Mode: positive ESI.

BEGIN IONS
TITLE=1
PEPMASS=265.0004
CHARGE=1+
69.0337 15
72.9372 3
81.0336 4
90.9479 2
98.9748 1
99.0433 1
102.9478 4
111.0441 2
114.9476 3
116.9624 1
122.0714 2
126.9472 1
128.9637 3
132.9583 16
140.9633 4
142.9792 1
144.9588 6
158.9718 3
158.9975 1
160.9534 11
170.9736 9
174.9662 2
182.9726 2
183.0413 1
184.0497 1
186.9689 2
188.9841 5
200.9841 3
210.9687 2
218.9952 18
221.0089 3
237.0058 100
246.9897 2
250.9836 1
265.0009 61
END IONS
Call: Probably not a sample metabolite as such: iron adduct ion, FeC7H13O7+. Confidence 0.70. RT 0.8 min. CE 32.

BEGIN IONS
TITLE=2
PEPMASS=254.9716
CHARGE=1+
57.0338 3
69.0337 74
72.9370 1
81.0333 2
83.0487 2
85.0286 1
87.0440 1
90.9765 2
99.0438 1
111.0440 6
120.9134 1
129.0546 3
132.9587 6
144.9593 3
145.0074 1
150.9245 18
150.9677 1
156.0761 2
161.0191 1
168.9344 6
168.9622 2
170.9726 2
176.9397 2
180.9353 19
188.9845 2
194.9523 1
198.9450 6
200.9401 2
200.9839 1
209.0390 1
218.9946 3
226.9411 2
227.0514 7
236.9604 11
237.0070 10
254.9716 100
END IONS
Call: Losses from the precursor: H2O to 236.9604. RT 0.8 min. CE 32.

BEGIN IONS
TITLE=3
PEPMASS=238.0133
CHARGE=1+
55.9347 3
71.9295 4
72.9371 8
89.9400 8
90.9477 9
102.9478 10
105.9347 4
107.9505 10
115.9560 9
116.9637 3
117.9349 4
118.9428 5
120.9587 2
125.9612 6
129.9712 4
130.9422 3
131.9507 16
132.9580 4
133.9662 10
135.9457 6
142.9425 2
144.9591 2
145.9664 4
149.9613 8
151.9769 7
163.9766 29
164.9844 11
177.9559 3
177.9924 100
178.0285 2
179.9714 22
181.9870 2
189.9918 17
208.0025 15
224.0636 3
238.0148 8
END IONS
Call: Likely inorganic or metal-containing ion. Confidence 0.80. RT 0.7 min. CE 32.

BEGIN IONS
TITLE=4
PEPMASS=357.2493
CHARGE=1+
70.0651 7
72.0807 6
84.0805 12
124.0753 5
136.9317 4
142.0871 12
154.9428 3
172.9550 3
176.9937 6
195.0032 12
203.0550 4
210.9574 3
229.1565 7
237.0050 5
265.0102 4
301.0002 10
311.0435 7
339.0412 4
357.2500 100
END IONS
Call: By mass alone: 84.0805 C5H10N+, 72.0807 C4H10N+, 70.0651 C4H8N+. Possible markers: 84.0805 (lysine or pipecolate immonium), 70.0651 (proline immonium). The spectrum may be mixed. RT 0.7 min. CE 32.

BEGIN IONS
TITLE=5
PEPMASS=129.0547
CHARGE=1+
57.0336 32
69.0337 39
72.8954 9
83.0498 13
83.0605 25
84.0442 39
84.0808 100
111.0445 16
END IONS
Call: Losses from the precursor: H2O to 111.0445, CH2O2 to 83.0498, C2H4O2 to 69.0337. By mass alone: 111.0445 C6H7O2+, 84.0442 C4H6NO+, 83.0605 C4H7N2+, 83.0498 C5H7O+, 69.0337 C4H5O+, 57.0336 C3H5O+. Possible markers: 84.0442 (glutamate or glutamine fragment). RT 0.8 min. CE 32.

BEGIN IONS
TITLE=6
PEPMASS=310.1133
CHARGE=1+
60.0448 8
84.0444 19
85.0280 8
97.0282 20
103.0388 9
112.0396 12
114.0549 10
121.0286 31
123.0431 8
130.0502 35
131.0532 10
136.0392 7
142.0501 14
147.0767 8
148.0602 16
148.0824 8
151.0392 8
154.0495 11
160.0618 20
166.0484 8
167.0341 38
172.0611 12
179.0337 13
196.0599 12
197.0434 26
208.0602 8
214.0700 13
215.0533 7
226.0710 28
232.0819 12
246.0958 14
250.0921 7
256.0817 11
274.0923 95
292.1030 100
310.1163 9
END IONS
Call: Tentatively N-acetylneuraminate, CC(=O)NC1C(O)CC(O)(C(=O)O)OC1C(O)C(O)CO (C11H19NO9, [M+H]+). Likely class: Organooxygen compounds. Confidence 0.62. RT 0.7 min. CE 32.
Structure candidates for C11H19NO9 [M+H]+, most likely first: 62% N-acetylneuraminate, CC(=O)NC1C(O)CC(O)(C(=O)O)OC1C(O)C(O)CO; 8% Aceneuramic acid, CC(=O)NC(C(O)CC(=O)C(=O)O)C(O)C(O)C(O)CO; 4% CC(=O)NC(C(O)C(O)CO)C1OC(O)(C(=O)O)CC1O; 3% CC(=O)NC1C(O)CC2(OC1C(O)C(O)CO)OC2(O)O; 23% other
Annotated peaks: 60.0448 C2H6NO+; 84.0444 C4H6NO+; 85.0280 C4H5O2+; 97.0282 C5H5O2+; 103.0388 C4H7O3+; 112.0396 C5H6NO2+ loss of C6H14O7; 114.0549 C5H8NO2+ loss of C6H12O7; 121.0286 C7H5O2+ loss of C4H15NO7; 130.0502 C5H8NO3+ loss of C6H12O6; 136.0392 C7H6NO2+ loss of C4H14O7; 142.0501 C6H8NO3+ loss of C5H12O6; 148.0602 C5H10NO4+ loss of C6H10O5; 151.0392 C8H7O3+ loss of C3H13NO6; 154.0495 C7H8NO3+ loss of C4H12O6; 167.0341 C8H7O4+ loss of C3H13NO5; 172.0611 C7H10NO4+ loss of C4H10O5; 179.0337 C9H7O4+ loss of C2H13NO5; 196.0599 C9H10NO4+ loss of C2H10O5; 208.0602 C10H10NO4+ loss of CH10O5; 226.0710 C10H12NO5+ loss of CH8O4; 232.0819 C9H14NO6+ loss of C2H6O3; 250.0921 C9H16NO7+ loss of C2H4O2; 256.0817 C11H14NO6+ loss of 3 H2O; 274.0923 C11H16NO7+ loss of 2 H2O; 292.1030 C11H18NO8+ loss of H2O; 310.1163 C11H20NO9+ (precursor)

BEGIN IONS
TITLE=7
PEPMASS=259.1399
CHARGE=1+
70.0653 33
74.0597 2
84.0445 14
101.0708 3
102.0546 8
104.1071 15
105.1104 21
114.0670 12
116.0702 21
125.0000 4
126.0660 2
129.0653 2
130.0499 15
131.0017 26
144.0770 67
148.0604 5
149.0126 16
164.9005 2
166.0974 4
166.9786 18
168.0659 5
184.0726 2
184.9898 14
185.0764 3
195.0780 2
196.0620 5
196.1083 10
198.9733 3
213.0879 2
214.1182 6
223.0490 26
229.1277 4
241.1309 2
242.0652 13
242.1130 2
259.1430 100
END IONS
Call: By mass alone: 168.0659 C8H10NO3+, 166.0974 C8H12N3O+, 148.0604 C5H10NO4+, 144.0770 C5H10N3O2+, 130.0499 C5H8NO3+, 116.0702 C5H10NO2+, 104.1071 C5H14NO+, 102.0546 C4H8NO2+, 84.0445 C4H6NO+, 70.0653 C4H8N+. Possible markers: 104.1071 (choline), 84.0445 (glutamate or glutamine fragment), 70.0653 (proline immonium). The spectrum may be mixed. RT 0.7 min. CE 32.

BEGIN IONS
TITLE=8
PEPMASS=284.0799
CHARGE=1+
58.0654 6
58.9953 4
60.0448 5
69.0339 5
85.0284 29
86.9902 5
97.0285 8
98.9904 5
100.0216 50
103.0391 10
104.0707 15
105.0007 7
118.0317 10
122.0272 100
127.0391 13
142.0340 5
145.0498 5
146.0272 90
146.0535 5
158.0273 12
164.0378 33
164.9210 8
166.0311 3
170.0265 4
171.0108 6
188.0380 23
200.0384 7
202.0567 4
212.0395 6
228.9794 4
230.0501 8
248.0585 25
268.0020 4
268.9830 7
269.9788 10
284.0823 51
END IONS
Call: Tentative formulas, best first: C9H18NO7S+, score 0.75. Top candidate: [M+H]+ of C9H17NO7S. Under C9H18NO7S+: fragments: 248.0585 C9H14NO5S+, 200.0384 C8H10NO3S+, 188.0380 C7H10NO3S+, 171.0108 C7H7O3S+, 164.0378 C5H10NO3S+, 158.0273 C6H8NO2S+, 146.0272 C5H8NO2S+, 145.0498 C6H9O4+, 142.0340 C2H8NO6+, 127.0391 C6H7O3+, 122.0272 C3H8NO2S+, 118.0317 C4H8NOS+, 105.0007 C3H5O2S+, 104.0707 C4H10NO2+, 103.0391 C4H7O3+, 100.0216 C4H6NS+, 98.9904 C4H3OS+, 97.0285 C5H5O2+, 86.9902 C3H3OS+, 85.0284 C4H5O2+, 69.0339 C4H5O+, 60.0448 C2H6NO+, 58.0654 C3H8N+. Losses from the precursor: 2 H2O to 248.0585, C6H10O5 to 122.0272. RT 0.7 min. CE 32.

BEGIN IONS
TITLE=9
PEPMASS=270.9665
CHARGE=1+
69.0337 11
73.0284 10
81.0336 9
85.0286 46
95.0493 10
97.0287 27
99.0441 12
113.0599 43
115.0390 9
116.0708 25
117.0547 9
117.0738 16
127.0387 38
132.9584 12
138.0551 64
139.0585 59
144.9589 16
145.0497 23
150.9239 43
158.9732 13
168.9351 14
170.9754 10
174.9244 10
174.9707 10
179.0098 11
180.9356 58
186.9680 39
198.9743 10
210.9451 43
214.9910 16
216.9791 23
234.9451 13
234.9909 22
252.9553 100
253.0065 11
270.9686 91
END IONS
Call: Losses from the precursor: H2O to 252.9553, HCl to 234.9909, 2 H2O to 234.9451, C2H4O2 to 210.9451. By mass alone: 69.0337 C4H5O+. RT 0.7 min. CE 32.

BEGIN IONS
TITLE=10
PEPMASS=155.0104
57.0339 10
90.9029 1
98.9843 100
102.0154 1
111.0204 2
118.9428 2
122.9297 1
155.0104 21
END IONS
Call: Composition C3H8O5P+; not identified further. Confidence 1.00. RT 0.7 min. CE 32.
Structure candidates, most likely first: 30% Glycerol 3-phosphate, O=P(O)(O)OCC(O)CO as [M+H-H2O]+; 4% glycerol 1,2-cyclic phosphate, O=P1(O)OCC(CO)O1 as [M+H]+; 66% other
Annotated peaks: 57.0339 C3H5O+ loss of H3PO4; 98.9843 H4O4P+ loss of C3H4O; 155.0104 C3H8O5P+ (precursor)

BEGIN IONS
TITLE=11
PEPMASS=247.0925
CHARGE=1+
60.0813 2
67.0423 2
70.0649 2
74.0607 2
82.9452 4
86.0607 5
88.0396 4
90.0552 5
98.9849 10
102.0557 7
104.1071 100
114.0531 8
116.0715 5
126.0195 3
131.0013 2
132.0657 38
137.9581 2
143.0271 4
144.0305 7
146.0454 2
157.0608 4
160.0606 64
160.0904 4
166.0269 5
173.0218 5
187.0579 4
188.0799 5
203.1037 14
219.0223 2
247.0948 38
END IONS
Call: Tentative composition C9H15N2O6+. Confidence 0.64. RT 0.8 min. CE 32.
Structure candidates for C9H16N2O7 [M+H-H2O]+, most likely first: 11% O=C(O)CN(CO)CCN(CC(=O)O)CC(=O)O; 89% other
Annotated peaks: 86.0607 C4H8NO+ loss of C5H7NO5; 90.0552 C3H8NO2+ loss of C6H7NO4; 102.0557 C4H8NO2+ loss of C5H7NO4; 116.0715 C5H10NO2+ loss of C4H5NO4; 132.0657 C5H10NO3+ loss of C4H5NO3; 160.0606 C6H10NO4+ loss of C3H5NO2; 203.1037 C8H15N2O4+ loss of CO2; 247.0948 C9H15N2O6+ (precursor)

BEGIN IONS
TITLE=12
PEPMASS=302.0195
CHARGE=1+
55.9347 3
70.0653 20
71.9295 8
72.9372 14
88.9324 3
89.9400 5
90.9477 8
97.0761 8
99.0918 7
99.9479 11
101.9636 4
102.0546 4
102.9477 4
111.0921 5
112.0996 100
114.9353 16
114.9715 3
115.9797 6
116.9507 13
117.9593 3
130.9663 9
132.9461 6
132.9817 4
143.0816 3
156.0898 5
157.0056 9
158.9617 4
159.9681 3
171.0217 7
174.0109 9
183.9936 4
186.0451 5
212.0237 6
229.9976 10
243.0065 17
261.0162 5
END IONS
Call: By mass alone: 99.0918 C5H11N2+, 97.0761 C5H9N2+, 70.0653 C4H8N+. Possible markers: 70.0653 (proline immonium). RT 0.8 min. CE 32.

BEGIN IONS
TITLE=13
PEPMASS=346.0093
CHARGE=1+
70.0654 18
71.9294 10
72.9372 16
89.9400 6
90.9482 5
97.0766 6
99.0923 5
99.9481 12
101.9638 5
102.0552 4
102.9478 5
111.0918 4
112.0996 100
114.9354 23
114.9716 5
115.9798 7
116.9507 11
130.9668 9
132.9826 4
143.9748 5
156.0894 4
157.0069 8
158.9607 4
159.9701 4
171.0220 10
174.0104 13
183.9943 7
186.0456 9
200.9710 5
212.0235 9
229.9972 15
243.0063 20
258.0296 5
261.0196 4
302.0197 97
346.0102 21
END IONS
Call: Probably not a sample metabolite as such: iron adduct ion, FeC10H14N2O8+. Confidence 0.72. RT 0.7 min. CE 32.

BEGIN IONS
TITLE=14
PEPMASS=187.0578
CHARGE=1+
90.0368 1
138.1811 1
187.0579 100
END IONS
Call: Composition C6H12NaO5+; not identified further. Another ion of the same compound would help confirm this. RT 0.7 min. CE 32.

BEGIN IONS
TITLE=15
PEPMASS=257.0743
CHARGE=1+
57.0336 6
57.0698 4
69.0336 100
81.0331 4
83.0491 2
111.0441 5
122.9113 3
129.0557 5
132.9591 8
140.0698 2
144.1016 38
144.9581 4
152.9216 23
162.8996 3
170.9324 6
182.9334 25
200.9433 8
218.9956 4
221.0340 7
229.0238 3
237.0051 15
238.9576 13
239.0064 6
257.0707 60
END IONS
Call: C8H14N2NaO6+; most likely C8H14N2O6 as [M+Na]+. No structure assigned. Likely class: Carboxylic acids and derivatives. A better scan would help confirm this. Confidence 0.90. RT 0.8 min. CE 32.
Structure candidates for C8H14N2O6 [M+Na]+, most likely first: 10% NC(CCC(=O)NC(CO)C(=O)O)C(=O)O; 3% H-glu-ser-oh, NC(CCC(=O)O)C(=O)NC(CO)C(=O)O; 87% other
Annotated peaks: 57.0336 C3H5O+; 57.0698 C4H9+; 69.0336 C4H5O+ loss of C4H9N2NaO5; 111.0441 C6H7O2+ loss of C2H7N2NaO4; 129.0557 C6H9O3+ loss of C2H5N2NaO3; 144.1016 C7H14NO2+ loss of CNNaO4

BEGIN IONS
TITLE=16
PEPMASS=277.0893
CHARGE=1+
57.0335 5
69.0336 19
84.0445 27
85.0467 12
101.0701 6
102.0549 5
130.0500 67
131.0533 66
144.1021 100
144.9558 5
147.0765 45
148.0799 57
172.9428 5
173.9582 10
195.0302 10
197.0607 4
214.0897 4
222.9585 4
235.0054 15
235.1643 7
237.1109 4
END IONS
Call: By mass alone: 147.0765 C5H11N2O3+, 130.0500 C5H8NO3+, 84.0445 C4H6NO+, 69.0336 C4H5O+. Possible markers: 84.0445 (glutamate or glutamine fragment). The spectrum may be mixed. RT 0.8 min. CE 32.

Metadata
Organism or sample type: Homo sapiens
Mass spectrometer: Thermo Q Exactive HF-X Orbitrap
Study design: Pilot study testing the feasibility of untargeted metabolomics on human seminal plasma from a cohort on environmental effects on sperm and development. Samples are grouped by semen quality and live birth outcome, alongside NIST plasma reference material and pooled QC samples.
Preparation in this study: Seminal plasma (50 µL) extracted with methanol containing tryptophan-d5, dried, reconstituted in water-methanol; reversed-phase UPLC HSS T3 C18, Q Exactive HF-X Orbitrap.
Material: NIST SRM 1950 blood plasma
Run type: standard
Run details: chromatography: Reversed phase; Acquity UPLC HSS T3 C18 (100 x 2.1mm, 1.8um)
Data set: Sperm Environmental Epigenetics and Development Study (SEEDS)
